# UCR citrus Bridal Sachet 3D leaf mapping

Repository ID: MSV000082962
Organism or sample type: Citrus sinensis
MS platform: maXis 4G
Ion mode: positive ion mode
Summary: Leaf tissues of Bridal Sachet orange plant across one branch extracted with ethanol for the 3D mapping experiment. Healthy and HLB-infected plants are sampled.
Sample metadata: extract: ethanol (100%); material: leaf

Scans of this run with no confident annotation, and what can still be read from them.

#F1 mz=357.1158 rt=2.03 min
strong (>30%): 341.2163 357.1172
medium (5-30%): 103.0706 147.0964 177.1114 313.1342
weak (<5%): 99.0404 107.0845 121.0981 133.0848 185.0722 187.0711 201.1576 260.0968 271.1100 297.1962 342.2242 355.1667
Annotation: Ion formula probably C14H22NaO9+. Another ion of the same compound would help confirm this.

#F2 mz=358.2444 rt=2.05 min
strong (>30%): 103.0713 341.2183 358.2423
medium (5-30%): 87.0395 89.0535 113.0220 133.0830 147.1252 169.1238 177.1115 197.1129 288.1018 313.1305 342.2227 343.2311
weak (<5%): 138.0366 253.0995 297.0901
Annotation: Ion C15H36NO8+, likely [M+NH4]+ of C15H32O8; structure open. This scan alone may not settle the call. Confidence 0.92.
Chance of each structure for C15H32O8 [M+NH4]+: COCCOCCOCCOCCOCCOCCOCCO 40% | OCCCOCCOCCOCCOCCOCCOCCO 22% | CC(O)COCCOCCOCCOCCOCCOCCO 3% | something else 35%
Annotated peaks: 358.2423: C15H36NO8+ (precursor) | 341.2183: C15H33O8+ | 177.1115: C8H17O4+ | 113.0220: C5H5O3+

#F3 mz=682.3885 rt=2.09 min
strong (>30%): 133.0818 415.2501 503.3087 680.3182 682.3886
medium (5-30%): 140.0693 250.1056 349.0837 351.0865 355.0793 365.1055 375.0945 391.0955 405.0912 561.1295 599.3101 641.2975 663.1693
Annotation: Ion formula C28H60NO17+; adduct and structure open. This scan alone may not settle the call.

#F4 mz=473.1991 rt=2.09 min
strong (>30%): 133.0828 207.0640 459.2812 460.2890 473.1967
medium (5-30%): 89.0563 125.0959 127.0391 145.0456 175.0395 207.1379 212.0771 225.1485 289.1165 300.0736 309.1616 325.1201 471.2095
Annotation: Ion formula probably C22H33O11+. This scan alone may not settle the call. Some main peaks are unassigned, so the spectrum may be mixed.

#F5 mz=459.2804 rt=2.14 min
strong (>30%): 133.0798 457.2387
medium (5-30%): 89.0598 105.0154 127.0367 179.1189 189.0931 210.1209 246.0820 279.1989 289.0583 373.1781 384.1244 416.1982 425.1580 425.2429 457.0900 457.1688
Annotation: Ion formula C20H43O11+; adduct and structure open. This scan alone may not settle the call. Some main peaks are unassigned, so the spectrum may be mixed.

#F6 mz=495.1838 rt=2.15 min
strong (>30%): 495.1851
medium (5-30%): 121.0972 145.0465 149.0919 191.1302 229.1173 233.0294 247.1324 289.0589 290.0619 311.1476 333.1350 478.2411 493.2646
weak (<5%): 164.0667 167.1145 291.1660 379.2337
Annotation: Ion formula probably C24H31O11+. This scan alone may not settle the call.

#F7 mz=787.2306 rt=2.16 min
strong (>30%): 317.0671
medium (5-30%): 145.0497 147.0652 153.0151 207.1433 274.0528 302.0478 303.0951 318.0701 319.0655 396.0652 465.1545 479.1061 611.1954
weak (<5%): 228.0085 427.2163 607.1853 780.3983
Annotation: Tentatively COc1cc(-c2oc3cc(O)cc(O)c3c(=O)c2OC2OC(COC3OC(CO)C(O)C(O)C3O)C(O)C(O)C2OC2OC(C)C(O)C(O)C2O)ccc1O or a related isomer (C34H42O21, [M+H]+). Confidence 0.51.
Chance of each structure for C34H42O21 [M+H]+: COc1cc(-c2oc3cc(O)cc(O)c3c(=O)c2OC2OC(COC3OC(C)C(O)C(O)C3O)C(O)C(O)C2OC2OC(CO)C(O)C(O)C2O)ccc1O 7% | COc1cc(-c2oc3cc(O)cc(O)c3c(=O)c2OC2OC(COC3OC(CO)C(O)C(O)C3O)C(O)C(O)C2OC2OC(C)C(O)C(O)C2O)ccc1O 5% | something else 88%
Annotated peaks: 611.1954: C28H35O15+ | 607.1853: C25H35O17+ | 427.2163: C18H35O11+ | 319.0655: C12H15O10+ | 317.0671: C16H13O7+ | 147.0652: C6H11O4+ | 145.0497: C6H9O4+

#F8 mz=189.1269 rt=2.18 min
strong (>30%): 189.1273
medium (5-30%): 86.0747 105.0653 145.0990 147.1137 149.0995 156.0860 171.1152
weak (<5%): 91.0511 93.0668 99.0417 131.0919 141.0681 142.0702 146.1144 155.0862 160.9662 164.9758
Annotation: Ion formula C13H17O+; adduct and structure open. This scan alone may not settle the call.

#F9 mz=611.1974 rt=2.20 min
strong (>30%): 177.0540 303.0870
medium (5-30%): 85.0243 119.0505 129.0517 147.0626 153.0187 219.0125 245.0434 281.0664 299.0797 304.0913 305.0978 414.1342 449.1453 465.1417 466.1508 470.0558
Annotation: [M+H]+ of C28H34O15; probably Hesperidin, COc1ccc(C2CC(=O)c3c(O)cc(OC4OC(COC5OC(C)C(O)C(O)C5O)C(O)C(O)C4O)cc3O2)cc1O or a near isomer. Likely class: Flavonoids. Confidence 0.78.
Chance of each structure for C28H34O15 [M+H]+: Hesperidin, COc1ccc(C2CC(=O)c3c(O)cc(OC4OC(COC5OC(C)C(O)C(O)C5O)C(O)C(O)C4O)cc3O2)cc1O 11% | COc1ccc(C2CC(=O)c3c(O)cc(OC4OC(C)C(O)C(O)C4OC4OC(CO)C(O)C(O)C4O)cc3O2)cc1O 8% | COc1cc(O)cc(C2CC(=O)c3c(O)cc(OC4OC(CO)C(O)C(O)C4OC4OC(C)C(O)C(O)C4O)cc3O2)c1 5% | Neohesperidin, COc1ccc(C2CC(=O)c3c(O)cc(OC4OC(CO)C(O)C(O)C4OC4OC(C)C(O)C(O)C4O)cc3O2)cc1O 4% | something else 72%
Annotated peaks: 465.1417: C22H25O11+ | 449.1453: C22H25O10+ | 305.0978: C23H13O+ | 303.0870: C16H15O6+ | 281.0664: C13H13O7+ | 245.0434: C13H9O5+ | 219.0125: C7H7O8+ | 177.0540: C10H9O3+ | 153.0187: C7H5O4+

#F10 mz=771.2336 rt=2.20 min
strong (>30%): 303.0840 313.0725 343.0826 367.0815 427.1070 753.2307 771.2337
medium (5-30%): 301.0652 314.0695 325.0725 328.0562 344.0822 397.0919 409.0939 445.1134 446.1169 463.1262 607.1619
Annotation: Tentatively 7-O-[alpha-rhamnosyl-(1->2)-glucosyl]isoscoparin, COc1cc(-c2cc(=O)c3c(O)c(C4OC(CO)C(O)C(O)C4O)c(OC4OC(CO)C(O)C(O)C4OC4OC(C)C(O)C(O)C4O)cc3o2)ccc1O or a related isomer (C34H42O20, [M+H]+). Likely class: Flavonoids. Confidence 0.52.
Annotated peaks: 771.2337: C34H43O20+ (precursor) | 607.1619: C28H31O15+ | 427.1070: C15H23O14+ | 397.0919: C21H17O8+ | 367.0815: C20H15O7+ | 303.0840: C16H15O6+

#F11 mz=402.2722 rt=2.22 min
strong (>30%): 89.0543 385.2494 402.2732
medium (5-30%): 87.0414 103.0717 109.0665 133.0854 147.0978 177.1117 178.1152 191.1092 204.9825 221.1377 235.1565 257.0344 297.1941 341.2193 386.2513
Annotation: Ion formula probably C17H40NO9+. This scan alone may not settle the call.

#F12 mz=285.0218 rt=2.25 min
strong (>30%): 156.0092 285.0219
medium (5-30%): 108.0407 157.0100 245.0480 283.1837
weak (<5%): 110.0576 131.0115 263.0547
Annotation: Tentatively Sulfaclozine, Nc1ccc(S(=O)(=O)Nc2cncc(Cl)n2)cc1 or a related isomer (C10H9ClN4O2S, [M+H]+). Confidence 0.57.
Chance of each structure for C10H9ClN4O2S [M+H]+: Sulfaclozine, Nc1ccc(S(=O)(=O)Nc2cncc(Cl)n2)cc1 9% | Sulfachloropyridazine, Nc1ccc(S(=O)(=O)Nc2ccc(Cl)nn2)cc1 9% | something else 82%

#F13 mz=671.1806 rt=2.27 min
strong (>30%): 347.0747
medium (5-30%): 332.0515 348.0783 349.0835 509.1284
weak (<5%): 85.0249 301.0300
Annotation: Ion C29H35O18+, likely [M+H]+ of C29H34O18; structure open. Confidence 0.94.
Chance of each structure for C29H34O18 [M+H]+: COc1cc(-c2oc3cc(O)c(OC)c(O)c3c(=O)c2OC2OC(COC3OC(CO)C(O)C(O)C3O)C(O)C(O)C2O)ccc1O 8% | Limocitrin 3-O-sophoroside, COc1cc(-c2oc3c(OC)c(O)cc(O)c3c(=O)c2OC2OC(CO)C(O)C(O)C2OC2OC(CO)C(O)C(O)C2O)ccc1O 3% | COc1cc(-c2oc3c(OC)c(O)cc(O)c3c(=O)c2OC2OC(COC3OC(CO)C(O)C(O)C3O)C(O)C(O)C2O)ccc1O (in silico) 3% | something else 86%
Annotated peaks: 509.1284: C23H25O13+ | 347.0747: C17H15O8+

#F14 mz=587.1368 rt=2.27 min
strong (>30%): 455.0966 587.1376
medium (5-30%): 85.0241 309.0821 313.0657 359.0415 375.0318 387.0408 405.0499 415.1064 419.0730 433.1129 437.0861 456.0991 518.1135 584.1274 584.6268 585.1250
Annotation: Ion formula probably C26H28NaO14+. Confidence 0.82.
Chance of each structure for C26H28O14 [M+Na]+: O=c1cc(-c2ccc(O)cc2)oc2c(C3OC(CO)C(O)C(O)C3OC3OC(CO)C(O)C3O)c(O)cc(O)c12 15% | Isovitexin 2''-O-arabinoside, O=c1cc(-c2ccc(O)cc2)oc2cc(O)c(C3OC(CO)C(O)C(O)C3OC3OCC(O)C(O)C3O)c(O)c12 5% | something else 80%
Annotated peaks: 587.1376: C26H28NaO14+ (precursor) | 309.0821: C11H17O10+

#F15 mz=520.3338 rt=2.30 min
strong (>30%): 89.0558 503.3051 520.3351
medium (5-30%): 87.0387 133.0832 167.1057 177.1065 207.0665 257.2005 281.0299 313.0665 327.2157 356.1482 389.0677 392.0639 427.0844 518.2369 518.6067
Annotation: Tentatively undecaethylene glycol, OCCOCCOCCOCCOCCOCCOCCOCCOCCOCCOCCO or a related isomer (C22H46O12, [M+NH4]+).

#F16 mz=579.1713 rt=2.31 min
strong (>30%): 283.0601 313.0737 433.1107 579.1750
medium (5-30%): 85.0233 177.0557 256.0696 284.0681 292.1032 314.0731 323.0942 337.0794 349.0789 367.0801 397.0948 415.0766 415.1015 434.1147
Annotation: Precursor loses C6H10O4 to 433.1107. No confident formula. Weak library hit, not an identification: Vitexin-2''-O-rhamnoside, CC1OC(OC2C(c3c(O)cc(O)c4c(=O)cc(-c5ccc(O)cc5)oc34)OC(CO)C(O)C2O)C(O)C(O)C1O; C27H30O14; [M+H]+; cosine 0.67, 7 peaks. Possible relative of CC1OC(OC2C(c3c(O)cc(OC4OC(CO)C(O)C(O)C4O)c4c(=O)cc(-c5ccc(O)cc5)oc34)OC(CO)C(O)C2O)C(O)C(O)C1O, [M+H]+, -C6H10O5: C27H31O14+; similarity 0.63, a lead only.

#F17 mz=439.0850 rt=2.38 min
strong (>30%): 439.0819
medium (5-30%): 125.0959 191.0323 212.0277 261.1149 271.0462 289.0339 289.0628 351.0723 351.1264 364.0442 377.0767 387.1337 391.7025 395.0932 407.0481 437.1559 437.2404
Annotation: Ion formula C17H20NaO12+; adduct and structure open. Another ion of the same compound would help confirm this.

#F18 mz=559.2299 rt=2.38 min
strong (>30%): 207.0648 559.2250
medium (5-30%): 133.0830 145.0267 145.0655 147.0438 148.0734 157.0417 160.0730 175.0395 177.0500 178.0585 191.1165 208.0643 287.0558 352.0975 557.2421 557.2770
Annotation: Ion C28H35N2O10+, likely [M+H]+ of C28H34N2O10; structure open. This scan alone may not settle the call. Confidence 0.75.
Chance of each structure for C28H34N2O10 [M+H]+: CNCCc1c[nH]c2ccc(OC3OC(COC(=O)C=Cc4cc(OC)c(O)c(OC)c4)C(O)C(O)C3O)cc12 (in silico) 12% | something else 88%
Annotated peaks: 559.2250: C28H35N2O10+ (precursor) | 287.0558: C15H11O6+ | 207.0648: C11H11O4+ | 191.1165: C11H15N2O+ | 177.0500: C5H9N2O5+ | 175.0395: C10H7O3+ | 147.0438: C9H7O2+ | 145.0655: C10H9O+ | 145.0267: C9H5O2+

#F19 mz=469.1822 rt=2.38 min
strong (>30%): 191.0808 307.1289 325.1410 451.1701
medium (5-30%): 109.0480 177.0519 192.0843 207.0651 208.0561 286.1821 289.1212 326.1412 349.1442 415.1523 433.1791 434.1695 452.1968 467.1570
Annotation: Precursor loses H2O to 451.1701, 3 H2O to 415.1523, C6H10O5 to 307.1289, C6H12O6 to 289.1212. Small ions: 109.0480 C3H9O4+. Candidate ion formulas, none certain: C22H33N2O5S2+, score 0.19. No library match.

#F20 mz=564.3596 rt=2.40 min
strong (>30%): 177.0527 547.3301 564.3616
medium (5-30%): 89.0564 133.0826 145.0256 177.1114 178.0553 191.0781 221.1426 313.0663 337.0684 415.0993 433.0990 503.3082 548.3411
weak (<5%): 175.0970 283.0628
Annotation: Tentatively dodecaethylene glycol, OCCOCCOCCOCCOCCOCCOCCOCCOCCOCCOCCOCCO (C24H50O13, [M+NH4]+). Confidence 0.68.
Chance of each structure for C24H50O13 [M+NH4]+: dodecaethylene glycol, OCCOCCOCCOCCOCCOCCOCCOCCOCCOCCOCCOCCO 68% | something else 32%
Annotated peaks: 564.3616: C24H54NO13+ (precursor) | 547.3301: C24H51O13+ | 503.3082: C22H47O12+ | 283.0628: C9H15O10+ | 177.1114: C8H17O4+ | 177.0527: C10H9O3+ | 175.0970: C8H15O4+

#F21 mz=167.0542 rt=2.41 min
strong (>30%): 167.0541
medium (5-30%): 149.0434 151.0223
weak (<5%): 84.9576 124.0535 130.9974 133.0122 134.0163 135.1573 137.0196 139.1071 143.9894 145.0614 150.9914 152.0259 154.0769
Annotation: Ion C5H11O6+, likely [M+H]+ of C5H10O6; structure open. This scan alone may not settle the call. Confidence 0.78.
Chance of each structure for C5H10O6 [M+H]+: Xylonic acid, O=C(O)C(O)C(O)C(O)CO 24% | Xylan,Birch, OC1OC(O)C(O)C(O)C1O 5% | something else 71%
Annotated peaks: 167.0541: C5H11O6+ (precursor) | 151.0223: C4H7O6+ | 149.0434: C5H9O5+ | 133.0122: C4H5O5+

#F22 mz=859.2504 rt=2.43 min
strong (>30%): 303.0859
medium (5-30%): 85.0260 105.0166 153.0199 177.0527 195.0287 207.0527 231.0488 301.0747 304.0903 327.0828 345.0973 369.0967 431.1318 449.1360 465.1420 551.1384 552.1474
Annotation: Ion C37H47O23+, likely [M+H]+ of C37H46O23; structure open. Likely class: Flavonoids. Confidence 0.88.
Annotated peaks: 465.1420: C15H29O16+ | 449.1360: C29H21O5+ | 431.1318: C22H23O9+ | 369.0967: C20H17O7+ | 345.0973: C18H17O7+ | 327.0828: C18H15O6+ | 303.0859: C16H15O6+ | 301.0747: C9H17O11+ | 231.0488: C9H11O7+ | 195.0287: C9H7O5+ | 177.0527: C10H9O3+ | 105.0166: C3H5O4+

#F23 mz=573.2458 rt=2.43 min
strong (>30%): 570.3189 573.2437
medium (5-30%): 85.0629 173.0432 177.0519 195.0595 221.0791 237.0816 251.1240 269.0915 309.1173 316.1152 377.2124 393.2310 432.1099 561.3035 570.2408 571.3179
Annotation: Ion formula probably C29H37N2O10+. This scan alone may not settle the call. Confidence 0.73.
Annotated peaks: 573.2437: C29H37N2O10+ (precursor) | 393.2310: C28H29N2+ | 316.1152: C17H18NO5+ | 309.1173: C12H21O9+ | 269.0915: C15H13N2O3+ | 251.1240: C9H19N2O6+ | 221.0791: C12H13O4+ | 195.0595: C5H11N2O6+ | 173.0432: C7H9O5+

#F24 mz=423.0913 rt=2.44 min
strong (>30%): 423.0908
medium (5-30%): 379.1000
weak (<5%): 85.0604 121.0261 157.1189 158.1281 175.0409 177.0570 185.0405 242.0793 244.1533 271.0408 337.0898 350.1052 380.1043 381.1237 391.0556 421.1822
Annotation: Ion formula probably C17H20NaO11+. This scan alone may not settle the call. Confidence 0.80.
Annotated peaks: 423.0908: C17H20NaO11+ (precursor) | 379.1000: C16H20NaO9+ | 271.0408: C9H12NaO8+ | 185.0405: C6H10NaO5+ | 121.0261: C5H6NaO2+

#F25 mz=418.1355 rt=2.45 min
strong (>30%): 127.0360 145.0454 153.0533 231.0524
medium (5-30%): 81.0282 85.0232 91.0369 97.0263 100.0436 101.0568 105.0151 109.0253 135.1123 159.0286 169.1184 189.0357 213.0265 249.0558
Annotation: Ion formula probably C17H24NO11+. This scan alone may not settle the call. Some main peaks are unassigned, so the spectrum may be mixed.
